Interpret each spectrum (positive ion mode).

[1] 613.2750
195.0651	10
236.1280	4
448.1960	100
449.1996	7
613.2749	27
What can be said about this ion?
Tentative formulas, best first: C32H41N2O10+, score 0.26. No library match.

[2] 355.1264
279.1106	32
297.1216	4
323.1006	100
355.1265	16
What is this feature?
Ion formula probably C17H20N2NaO5+.
Peaks:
279.1106 = C15H16N2NaO2+ (loss of C2H4O3)
323.1006 = C16H16N2NaO4+ (loss of CH4O)
355.1265 = C17H20N2NaO5+ precursor

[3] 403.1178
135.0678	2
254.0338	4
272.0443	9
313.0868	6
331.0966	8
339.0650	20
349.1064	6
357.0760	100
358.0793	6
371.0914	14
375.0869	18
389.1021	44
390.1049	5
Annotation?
Mass differences fit C2H4 to 375.0869, CH4O to 371.0914, C2H6O to 357.0760. Formula: undetermined. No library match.
